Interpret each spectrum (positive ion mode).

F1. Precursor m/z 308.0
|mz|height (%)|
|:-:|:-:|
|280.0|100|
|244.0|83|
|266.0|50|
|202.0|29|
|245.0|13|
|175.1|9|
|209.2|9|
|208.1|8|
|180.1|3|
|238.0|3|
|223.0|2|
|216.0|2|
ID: Reads as inorganic or metal-containing ion. This scan alone may not settle the call. Confidence 0.78. Retention time: 4.9 min. Energy setting: 35.

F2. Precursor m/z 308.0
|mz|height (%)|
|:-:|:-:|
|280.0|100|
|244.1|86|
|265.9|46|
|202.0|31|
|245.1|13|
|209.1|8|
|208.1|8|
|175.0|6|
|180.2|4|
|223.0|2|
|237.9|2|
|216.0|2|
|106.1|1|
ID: Reads as inorganic or metal-containing ion. This scan alone may not settle the call. Confidence 0.78. Retention time: 4.4 min. Energy setting: 35.

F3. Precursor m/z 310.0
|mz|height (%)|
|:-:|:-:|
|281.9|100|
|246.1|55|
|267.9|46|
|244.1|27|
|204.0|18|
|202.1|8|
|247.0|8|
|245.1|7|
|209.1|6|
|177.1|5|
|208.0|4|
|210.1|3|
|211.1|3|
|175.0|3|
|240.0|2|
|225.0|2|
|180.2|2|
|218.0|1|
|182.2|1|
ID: Reads as inorganic or metal-containing ion. This scan alone may not settle the call. Confidence 0.78. Retention time: 4.9 min. Energy setting: 35.

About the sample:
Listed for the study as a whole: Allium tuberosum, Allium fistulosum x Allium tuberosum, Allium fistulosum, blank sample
Instrument: LTQ-FT (Thermo Fisher Scientific)
Sample: cultivar: Nakamidori; organism: Allium fistulosum x Allium tuberosum; tissue: leaf
Project: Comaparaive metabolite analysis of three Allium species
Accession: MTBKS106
